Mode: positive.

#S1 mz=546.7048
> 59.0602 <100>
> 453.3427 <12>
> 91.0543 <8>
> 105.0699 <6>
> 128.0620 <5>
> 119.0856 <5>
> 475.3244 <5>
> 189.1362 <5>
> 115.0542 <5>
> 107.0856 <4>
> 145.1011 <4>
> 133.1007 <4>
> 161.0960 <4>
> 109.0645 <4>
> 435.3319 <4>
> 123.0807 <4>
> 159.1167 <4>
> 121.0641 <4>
Fragments with one fitting formula: 119.0856 C9H11+, 105.0699 C8H9+, 91.0543 C7H7+, 59.0602 C2H7N2+. RT = 9.9 min

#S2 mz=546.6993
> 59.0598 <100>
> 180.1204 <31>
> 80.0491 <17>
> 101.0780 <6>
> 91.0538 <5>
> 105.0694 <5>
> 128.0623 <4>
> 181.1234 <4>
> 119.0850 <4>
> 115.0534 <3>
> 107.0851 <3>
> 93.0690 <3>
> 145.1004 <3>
Fragments with one fitting formula: 91.0538 C7H7+, 80.0491 C5H6N+. RT = 8.7 min

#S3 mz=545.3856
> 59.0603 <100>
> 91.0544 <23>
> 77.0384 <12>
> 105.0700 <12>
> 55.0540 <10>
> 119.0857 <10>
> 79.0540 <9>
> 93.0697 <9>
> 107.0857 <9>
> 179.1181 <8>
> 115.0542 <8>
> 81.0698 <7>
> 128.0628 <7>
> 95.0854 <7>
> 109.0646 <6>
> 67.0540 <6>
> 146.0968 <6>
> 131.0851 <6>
Fragments with one fitting formula: 146.0968 C10H12N+, 119.0857 C9H11+, 115.0542 C9H7+, 109.0646 C7H9O+, 107.0857 C8H11+, 105.0700 C8H9+, 95.0854 C7H11+, 93.0697 C7H9+, 91.0544 C7H7+, 81.0698 C6H9+, 79.0540 C6H7+, 77.0384 C6H5+, 67.0540 C5H7+, 59.0603 C2H7N2+, 55.0540 C4H7+. RT = 9.8 min

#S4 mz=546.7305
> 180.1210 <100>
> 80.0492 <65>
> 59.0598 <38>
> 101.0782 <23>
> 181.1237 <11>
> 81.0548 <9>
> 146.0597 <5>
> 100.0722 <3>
Fragments with one fitting formula: 146.0597 C9H8NO+, 80.0492 C5H6N+. RT = 8.6 min

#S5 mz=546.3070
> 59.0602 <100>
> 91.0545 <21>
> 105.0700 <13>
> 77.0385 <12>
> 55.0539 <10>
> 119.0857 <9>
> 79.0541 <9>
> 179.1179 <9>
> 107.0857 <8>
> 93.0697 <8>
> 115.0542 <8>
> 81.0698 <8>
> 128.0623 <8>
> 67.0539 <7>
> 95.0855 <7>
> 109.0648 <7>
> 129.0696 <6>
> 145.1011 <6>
Candidate ion formulas, none certain: C31H40N5O4+ (score 0.16, explains 100%). Fragments with one fitting formula: 145.1011 C11H13+, 129.0696 C10H9+, 119.0857 C9H11+, 115.0542 C9H7+, 109.0648 C7H9O+, 107.0857 C8H11+, 105.0700 C8H9+, 95.0855 C7H11+, 93.0697 C7H9+, 91.0545 C7H7+, 81.0698 C6H9+, 79.0541 C6H7+, 77.0385 C6H5+, 67.0539 C5H7+, 59.0602 C2H7N2+, 55.0539 C4H7+. RT = 10.0 min

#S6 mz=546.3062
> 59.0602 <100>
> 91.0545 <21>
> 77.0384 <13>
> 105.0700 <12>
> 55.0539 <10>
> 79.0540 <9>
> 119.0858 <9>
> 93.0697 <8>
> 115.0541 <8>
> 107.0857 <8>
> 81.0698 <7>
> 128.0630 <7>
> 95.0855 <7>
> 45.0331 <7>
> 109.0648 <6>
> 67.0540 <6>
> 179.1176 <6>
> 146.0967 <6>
Fragments with one fitting formula: 146.0967 C10H12N+, 119.0858 C9H11+, 115.0541 C9H7+, 109.0648 C7H9O+, 107.0857 C8H11+, 105.0700 C8H9+, 95.0855 C7H11+, 93.0697 C7H9+, 91.0545 C7H7+, 81.0698 C6H9+, 79.0540 C6H7+, 77.0384 C6H5+, 67.0540 C5H7+, 59.0602 C2H7N2+, 55.0539 C4H7+, 45.0331 C2H5O+. RT = 9.8 min

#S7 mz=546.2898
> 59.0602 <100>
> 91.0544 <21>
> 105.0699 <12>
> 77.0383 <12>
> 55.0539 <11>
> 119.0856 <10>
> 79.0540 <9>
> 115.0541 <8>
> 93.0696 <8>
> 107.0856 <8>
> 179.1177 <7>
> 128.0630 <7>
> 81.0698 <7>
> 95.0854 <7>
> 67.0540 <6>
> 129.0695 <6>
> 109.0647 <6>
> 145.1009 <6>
Fragments with one fitting formula: 145.1009 C11H13+, 129.0695 C10H9+, 119.0856 C9H11+, 115.0541 C9H7+, 109.0647 C7H9O+, 107.0856 C8H11+, 105.0699 C8H9+, 95.0854 C7H11+, 93.0696 C7H9+, 91.0544 C7H7+, 81.0698 C6H9+, 79.0540 C6H7+, 77.0383 C6H5+, 67.0540 C5H7+, 59.0602 C2H7N2+, 55.0539 C4H7+. RT = 9.8 min

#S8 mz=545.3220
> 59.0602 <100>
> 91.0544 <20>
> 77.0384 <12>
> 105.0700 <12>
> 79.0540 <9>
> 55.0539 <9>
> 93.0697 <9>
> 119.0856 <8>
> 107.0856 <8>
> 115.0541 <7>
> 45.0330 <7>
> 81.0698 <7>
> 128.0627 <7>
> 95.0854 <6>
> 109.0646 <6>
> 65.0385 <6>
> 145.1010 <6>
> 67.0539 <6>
Candidate ion formulas, none certain: C29H40F3N6O+ (score 0.66, explains 96%); C30H45N2O7+ (score 0.33, explains 88%). The first would be C29H39F3N6O as [M+H]+. Under C29H40F3N6O+: peaks explained: 145.1010 C11H13+, 119.0856 C9H11+, 115.0541 C9H7+, 109.0646 C7H9O+, 107.0856 C8H11+, 105.0700 C8H9+, 95.0854 C7H11+, 93.0697 C7H9+, 91.0544 C7H7+, 81.0698 C6H9+, 79.0540 C6H7+, 77.0384 C6H5+, 67.0539 C5H7+, 65.0385 C5H5+, 59.0602 C2H7N2+, 55.0539 C4H7+, 45.0330 C2H5O+. RT = 9.7 min

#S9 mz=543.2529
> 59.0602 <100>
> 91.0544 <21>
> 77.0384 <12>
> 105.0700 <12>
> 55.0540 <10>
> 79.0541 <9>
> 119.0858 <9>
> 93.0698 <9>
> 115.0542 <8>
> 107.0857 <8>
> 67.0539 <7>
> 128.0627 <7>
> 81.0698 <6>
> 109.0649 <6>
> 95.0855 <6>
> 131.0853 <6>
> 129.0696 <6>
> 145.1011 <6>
Candidate ion formulas, none certain: C25H39N2O11+ (score 0.13, explains 96%). Fragments with one fitting formula: 145.1011 C11H13+, 131.0853 C10H11+, 129.0696 C10H9+, 119.0858 C9H11+, 115.0542 C9H7+, 109.0649 C7H9O+, 107.0857 C8H11+, 105.0700 C8H9+, 95.0855 C7H11+, 93.0698 C7H9+, 91.0544 C7H7+, 81.0698 C6H9+, 79.0541 C6H7+, 77.0384 C6H5+, 67.0539 C5H7+, 59.0602 C2H7N2+, 55.0540 C4H7+. RT = 9.6 min

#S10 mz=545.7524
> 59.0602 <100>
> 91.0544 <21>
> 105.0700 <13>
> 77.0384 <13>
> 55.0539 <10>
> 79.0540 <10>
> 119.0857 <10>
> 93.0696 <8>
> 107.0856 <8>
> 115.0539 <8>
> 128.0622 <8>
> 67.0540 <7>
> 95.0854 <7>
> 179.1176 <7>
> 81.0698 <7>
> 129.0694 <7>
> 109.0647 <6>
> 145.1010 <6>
Fragments with one fitting formula: 145.1010 C11H13+, 119.0857 C9H11+, 115.0539 C9H7+, 109.0647 C7H9O+, 107.0856 C8H11+, 105.0700 C8H9+, 95.0854 C7H11+, 93.0696 C7H9+, 91.0544 C7H7+, 81.0698 C6H9+, 79.0540 C6H7+, 77.0384 C6H5+, 67.0540 C5H7+, 59.0602 C2H7N2+, 55.0539 C4H7+. RT = 9.9 min

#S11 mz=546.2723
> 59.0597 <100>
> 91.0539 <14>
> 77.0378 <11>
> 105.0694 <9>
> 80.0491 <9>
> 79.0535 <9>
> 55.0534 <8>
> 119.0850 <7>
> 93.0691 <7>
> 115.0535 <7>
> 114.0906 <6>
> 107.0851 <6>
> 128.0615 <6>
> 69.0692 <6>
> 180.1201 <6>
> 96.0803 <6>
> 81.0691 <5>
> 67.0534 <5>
Fragments with one fitting formula: 91.0539 C7H7+, 80.0491 C5H6N+. RT = 8.8 min

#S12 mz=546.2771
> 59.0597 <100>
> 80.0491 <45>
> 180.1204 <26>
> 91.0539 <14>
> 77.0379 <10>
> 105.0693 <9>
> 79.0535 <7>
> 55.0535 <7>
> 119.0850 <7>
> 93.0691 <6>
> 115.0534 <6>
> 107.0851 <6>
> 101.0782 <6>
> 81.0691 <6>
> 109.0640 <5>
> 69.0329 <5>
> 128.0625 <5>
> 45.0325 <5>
Fragments with one fitting formula: 91.0539 C7H7+, 80.0491 C5H6N+. RT = 8.7 min

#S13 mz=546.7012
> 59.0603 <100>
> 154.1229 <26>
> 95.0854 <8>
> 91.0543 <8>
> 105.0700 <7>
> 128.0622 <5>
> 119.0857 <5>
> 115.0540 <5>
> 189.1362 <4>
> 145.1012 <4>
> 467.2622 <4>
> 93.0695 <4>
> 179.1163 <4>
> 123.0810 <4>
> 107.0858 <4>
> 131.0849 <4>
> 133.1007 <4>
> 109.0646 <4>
Fragments with one fitting formula: 154.1229 C9H16NO+, 119.0857 C9H11+, 105.0700 C8H9+, 95.0854 C7H11+, 91.0543 C7H7+, 59.0603 C2H7N2+. RT = 9.6 min

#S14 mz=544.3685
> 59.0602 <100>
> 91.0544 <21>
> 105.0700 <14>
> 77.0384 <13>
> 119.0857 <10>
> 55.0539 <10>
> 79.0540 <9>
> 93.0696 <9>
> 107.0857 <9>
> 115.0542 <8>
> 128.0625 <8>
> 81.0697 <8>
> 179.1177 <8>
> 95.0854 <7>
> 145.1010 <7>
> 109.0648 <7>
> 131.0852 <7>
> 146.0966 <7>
Fragments with one fitting formula: 146.0966 C10H12N+, 145.1010 C11H13+, 131.0852 C10H11+, 119.0857 C9H11+, 115.0542 C9H7+, 109.0648 C7H9O+, 107.0857 C8H11+, 105.0700 C8H9+, 95.0854 C7H11+, 93.0696 C7H9+, 91.0544 C7H7+, 81.0697 C6H9+, 79.0540 C6H7+, 77.0384 C6H5+, 59.0602 C2H7N2+, 55.0539 C4H7+. RT = 10.1 min

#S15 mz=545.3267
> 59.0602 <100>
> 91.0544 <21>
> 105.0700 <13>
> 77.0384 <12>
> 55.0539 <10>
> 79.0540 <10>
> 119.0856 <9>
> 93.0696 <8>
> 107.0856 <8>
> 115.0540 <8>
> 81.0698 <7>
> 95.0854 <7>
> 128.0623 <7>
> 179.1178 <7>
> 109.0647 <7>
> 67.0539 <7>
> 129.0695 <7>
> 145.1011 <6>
Candidate ion formulas, none certain: C36H41N4O+ (score 0.10, explains 96%). Fragments with one fitting formula: 145.1011 C11H13+, 129.0695 C10H9+, 119.0856 C9H11+, 115.0540 C9H7+, 109.0647 C7H9O+, 107.0856 C8H11+, 105.0700 C8H9+, 95.0854 C7H11+, 93.0696 C7H9+, 91.0544 C7H7+, 81.0698 C6H9+, 79.0540 C6H7+, 77.0384 C6H5+, 67.0539 C5H7+, 59.0602 C2H7N2+, 55.0539 C4H7+. RT = 9.9 min

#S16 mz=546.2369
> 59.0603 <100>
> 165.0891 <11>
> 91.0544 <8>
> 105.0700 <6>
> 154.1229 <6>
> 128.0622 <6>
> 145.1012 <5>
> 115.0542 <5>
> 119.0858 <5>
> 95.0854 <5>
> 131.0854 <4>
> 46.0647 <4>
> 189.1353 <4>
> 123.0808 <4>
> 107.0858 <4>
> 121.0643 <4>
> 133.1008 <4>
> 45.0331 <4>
Fragments with one fitting formula: 154.1229 C9H16NO+, 145.1012 C11H13+, 105.0700 C8H9+, 91.0544 C7H7+, 59.0603 C2H7N2+. RT = 9.5 min

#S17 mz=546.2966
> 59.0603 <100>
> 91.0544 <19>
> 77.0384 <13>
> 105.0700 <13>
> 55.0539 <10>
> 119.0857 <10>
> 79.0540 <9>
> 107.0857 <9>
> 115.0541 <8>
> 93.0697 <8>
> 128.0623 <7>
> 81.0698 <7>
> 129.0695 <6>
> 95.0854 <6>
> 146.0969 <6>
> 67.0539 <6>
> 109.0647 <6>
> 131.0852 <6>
Fragments with one fitting formula: 146.0969 C10H12N+, 131.0852 C10H11+, 119.0857 C9H11+, 115.0541 C9H7+, 109.0647 C7H9O+, 107.0857 C8H11+, 105.0700 C8H9+, 95.0854 C7H11+, 93.0697 C7H9+, 91.0544 C7H7+, 81.0698 C6H9+, 79.0540 C6H7+, 77.0384 C6H5+, 67.0539 C5H7+, 59.0603 C2H7N2+, 55.0539 C4H7+. RT = 10.1 min

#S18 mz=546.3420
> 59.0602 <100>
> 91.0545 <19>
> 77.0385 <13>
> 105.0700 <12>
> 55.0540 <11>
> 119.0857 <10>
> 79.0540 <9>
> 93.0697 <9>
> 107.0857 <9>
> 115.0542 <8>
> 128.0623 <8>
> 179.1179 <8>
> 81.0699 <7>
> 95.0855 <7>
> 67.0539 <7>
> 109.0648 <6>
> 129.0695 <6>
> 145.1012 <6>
Fragments with one fitting formula: 145.1012 C11H13+, 119.0857 C9H11+, 115.0542 C9H7+, 109.0648 C7H9O+, 107.0857 C8H11+, 105.0700 C8H9+, 95.0855 C7H11+, 93.0697 C7H9+, 91.0545 C7H7+, 81.0699 C6H9+, 79.0540 C6H7+, 77.0385 C6H5+, 67.0539 C5H7+, 59.0602 C2H7N2+, 55.0540 C4H7+. RT = 10.2 min

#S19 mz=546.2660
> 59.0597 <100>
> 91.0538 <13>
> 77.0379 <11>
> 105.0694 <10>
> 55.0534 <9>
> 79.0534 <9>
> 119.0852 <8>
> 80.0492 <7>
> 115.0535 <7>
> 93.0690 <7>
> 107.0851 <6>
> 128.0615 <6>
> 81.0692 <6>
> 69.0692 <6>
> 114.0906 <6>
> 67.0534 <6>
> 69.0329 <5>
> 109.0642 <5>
Fragments with one fitting formula: 119.0852 C9H11+, 91.0538 C7H7+, 80.0492 C5H6N+. RT = 8.9 min

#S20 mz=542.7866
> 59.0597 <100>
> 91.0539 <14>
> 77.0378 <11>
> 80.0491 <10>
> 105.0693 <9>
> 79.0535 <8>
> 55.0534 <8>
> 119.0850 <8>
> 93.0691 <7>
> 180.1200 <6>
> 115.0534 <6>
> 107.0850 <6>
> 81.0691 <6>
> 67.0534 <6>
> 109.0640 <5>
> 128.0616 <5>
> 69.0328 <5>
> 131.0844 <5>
Fragments with one fitting formula: 91.0539 C7H7+, 80.0491 C5H6N+. RT = 8.8 min

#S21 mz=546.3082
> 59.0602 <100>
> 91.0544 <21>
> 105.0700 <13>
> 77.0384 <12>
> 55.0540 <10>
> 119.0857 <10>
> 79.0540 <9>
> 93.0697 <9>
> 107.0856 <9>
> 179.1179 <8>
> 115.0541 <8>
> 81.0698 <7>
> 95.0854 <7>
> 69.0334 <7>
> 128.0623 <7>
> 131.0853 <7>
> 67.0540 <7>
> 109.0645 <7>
Fragments with one fitting formula: 131.0853 C10H11+, 119.0857 C9H11+, 115.0541 C9H7+, 109.0645 C7H9O+, 107.0856 C8H11+, 105.0700 C8H9+, 95.0854 C7H11+, 93.0697 C7H9+, 91.0544 C7H7+, 81.0698 C6H9+, 79.0540 C6H7+, 77.0384 C6H5+, 69.0334 C4H5O+, 67.0540 C5H7+, 59.0602 C2H7N2+, 55.0540 C4H7+. RT = 10.0 min

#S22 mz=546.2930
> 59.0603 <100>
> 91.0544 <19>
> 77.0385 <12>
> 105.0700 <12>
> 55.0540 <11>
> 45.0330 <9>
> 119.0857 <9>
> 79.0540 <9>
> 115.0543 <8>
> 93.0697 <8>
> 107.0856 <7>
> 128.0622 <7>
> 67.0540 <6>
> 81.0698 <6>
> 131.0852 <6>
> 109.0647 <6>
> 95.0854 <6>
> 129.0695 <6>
Ion formula probably C23H48NO11S+. The call may need more than this one scan. Some main peaks are unassigned, so the spectrum may be mixed. RT = 9.5 min

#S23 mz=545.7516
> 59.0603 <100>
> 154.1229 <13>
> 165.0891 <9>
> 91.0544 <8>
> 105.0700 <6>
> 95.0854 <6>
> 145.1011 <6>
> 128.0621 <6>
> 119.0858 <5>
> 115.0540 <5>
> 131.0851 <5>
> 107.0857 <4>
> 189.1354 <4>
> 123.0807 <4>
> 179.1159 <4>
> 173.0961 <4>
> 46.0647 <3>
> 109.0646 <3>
Fragments with one fitting formula: 154.1229 C9H16NO+, 145.1011 C11H13+, 119.0858 C9H11+, 105.0700 C8H9+, 95.0854 C7H11+, 91.0544 C7H7+, 59.0603 C2H7N2+. RT = 9.6 min

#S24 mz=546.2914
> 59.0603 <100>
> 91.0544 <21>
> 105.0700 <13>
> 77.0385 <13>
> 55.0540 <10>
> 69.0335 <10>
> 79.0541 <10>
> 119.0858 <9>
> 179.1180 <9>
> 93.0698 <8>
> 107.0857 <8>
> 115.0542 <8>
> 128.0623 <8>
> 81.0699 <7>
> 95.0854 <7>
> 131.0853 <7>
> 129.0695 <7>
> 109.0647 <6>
Candidate ion formulas, none certain: C27H40N5O7+ (score 0.24, explains 100%). Fragments with one fitting formula: 131.0853 C10H11+, 129.0695 C10H9+, 119.0858 C9H11+, 115.0542 C9H7+, 109.0647 C7H9O+, 107.0857 C8H11+, 105.0700 C8H9+, 95.0854 C7H11+, 93.0698 C7H9+, 91.0544 C7H7+, 81.0699 C6H9+, 79.0541 C6H7+, 77.0385 C6H5+, 69.0335 C4H5O+, 59.0603 C2H7N2+, 55.0540 C4H7+. RT = 9.9 min

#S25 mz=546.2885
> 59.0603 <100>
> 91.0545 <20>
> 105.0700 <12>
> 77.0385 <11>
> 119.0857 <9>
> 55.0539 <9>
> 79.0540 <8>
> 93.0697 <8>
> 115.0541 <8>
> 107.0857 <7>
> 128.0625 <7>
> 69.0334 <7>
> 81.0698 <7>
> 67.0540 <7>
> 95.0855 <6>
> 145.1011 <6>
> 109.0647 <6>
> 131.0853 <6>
Fragments with one fitting formula: 145.1011 C11H13+, 131.0853 C10H11+, 119.0857 C9H11+, 115.0541 C9H7+, 109.0647 C7H9O+, 107.0857 C8H11+, 105.0700 C8H9+, 95.0855 C7H11+, 93.0697 C7H9+, 91.0545 C7H7+, 81.0698 C6H9+, 79.0540 C6H7+, 77.0385 C6H5+, 69.0334 C4H5O+, 67.0540 C5H7+, 59.0603 C2H7N2+, 55.0539 C4H7+. RT = 9.7 min

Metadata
Organism listed for the study: Water
Preparation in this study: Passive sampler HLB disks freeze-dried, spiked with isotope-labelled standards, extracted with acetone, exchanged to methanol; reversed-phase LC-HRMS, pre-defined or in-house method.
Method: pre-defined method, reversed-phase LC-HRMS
Material: drinking water passive sampler extract
Keywords: Network
MassIVE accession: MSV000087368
